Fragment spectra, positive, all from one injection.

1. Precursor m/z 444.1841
**++, 10-50%** 349.1263 [C18H21O7+] / 427.1584 [C20H27O10+] / 303.1215 [C17H19O5+] / 381.1549 / 395.1343 / 73.0539 / 345.1314 [C19H21O6+] / 359.1100 [C19H19O7+] / 285.1106 [C17H17O4+]
**+++, above 50% of base peak** 409.1490 / 391.1347 / 331.1160 [C18H19O6+] / 377.1194 / 363.1414 [C19H23O7+]
Annotation: Ion C20H30NO10+, likely [M+NH4]+ of C20H26O10; structure open. (p = 0.95). Retention 272 s.

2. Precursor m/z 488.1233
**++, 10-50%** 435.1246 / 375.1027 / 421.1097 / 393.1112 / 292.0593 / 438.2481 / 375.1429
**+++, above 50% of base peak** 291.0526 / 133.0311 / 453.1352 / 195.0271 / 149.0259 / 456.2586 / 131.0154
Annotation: Formula: undetermined. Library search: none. Retention 273 s.

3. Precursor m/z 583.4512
**+, below 10%** 95.0485 [C6H7O+] / 226.1902 [C12H24N3O+] / 96.0804 [C6H10N+] / 339.2727 [C18H35N4O2+] / 111.0433 [C6H7O2+] / 566.2025 / 70.0649 [C4H8N+] / 109.0642
**++, 10-50%** 548.4142 [C30H54N5O4+] / 114.0906 [C6H12NO+] / 322.2468 [C18H32N3O2+] / 209.1638 [C12H21N2O+] / 435.3306 [C24H43N4O3+]
**+++, above 50% of base peak** 566.4244 [C30H56N5O5+]
Annotation: Ion C30H59N6O5+, likely [M+NH4]+ of C30H55N5O5; structure open. (p = 0.70). Retention 268 s.
Possible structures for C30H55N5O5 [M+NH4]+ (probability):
O=C1CCCCCNC(=O)CCCCCNC(=O)CCCCCNC(=O)CCCCCNC(=O)CCCCCN1: 49%
none of these: 51%

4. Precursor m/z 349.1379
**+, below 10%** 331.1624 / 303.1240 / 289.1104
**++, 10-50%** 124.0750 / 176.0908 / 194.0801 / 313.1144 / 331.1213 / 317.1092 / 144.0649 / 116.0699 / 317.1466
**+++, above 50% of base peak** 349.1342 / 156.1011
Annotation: Small ions: 156.1011 C8H14NO2+, 144.0649 C6H10NO3+, 124.0750 C7H10NO+, 116.0699 C5H10NO2+. Candidate ion formulas, none certain: C17H21N2O6+ 0.27. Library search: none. Retention 269 s.

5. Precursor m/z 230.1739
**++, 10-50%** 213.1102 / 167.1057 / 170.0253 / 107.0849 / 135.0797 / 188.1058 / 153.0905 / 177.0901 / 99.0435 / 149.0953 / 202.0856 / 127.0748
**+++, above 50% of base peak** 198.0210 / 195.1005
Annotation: Ion formula C12H24NO3+; adduct and structure open. Retention 272 s.

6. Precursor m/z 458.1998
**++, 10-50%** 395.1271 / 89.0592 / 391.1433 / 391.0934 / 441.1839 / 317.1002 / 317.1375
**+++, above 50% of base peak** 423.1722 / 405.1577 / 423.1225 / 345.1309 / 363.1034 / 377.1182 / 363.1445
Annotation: Ion formula C21H32NO10+; adduct and structure open. A better scan would help confirm this. Retention 271 s.

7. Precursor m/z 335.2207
**++, 10-50%** 303.1315 / 177.1114 / 102.0670 / 80.0540 / 291.1686 / 202.0852 / 73.0280 [C3H5O2+] / 317.1408 / 289.1332 / 155.0981 / 258.1113 / 275.1346
**+++, above 50% of base peak** 89.0592 / 133.0852
Annotation: Ion C20H31O4+, likely [M+H]+ of C20H30O4; structure open. (p = 0.76). Retention 268 s.

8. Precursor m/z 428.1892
**++, 10-50%** 411.1701 / 347.1479 [C19H23O6+] / 393.1135 / 361.1272 [C19H21O7+] / 365.1579 [C19H25O7+] / 333.1320 [C18H21O6+] / 315.1210 [C18H19O5+] / 343.1165 [C19H19O6+] / 365.1188 / 379.0932 / 379.1452 / 329.1365 [C19H21O5+]
**+++, above 50% of base peak** 393.1553 / 375.1417 [C20H23O7+]
Annotation: Ion C20H30NO9+, likely [M+NH4]+ of C20H26O9; structure open. (p = 0.98). Retention 269 s.

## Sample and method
Source given for the study: environmental samples
Extract: PPL solid-phase extraction
Material: algae extract 15% in marine DOM
Method: laboratory 30
Data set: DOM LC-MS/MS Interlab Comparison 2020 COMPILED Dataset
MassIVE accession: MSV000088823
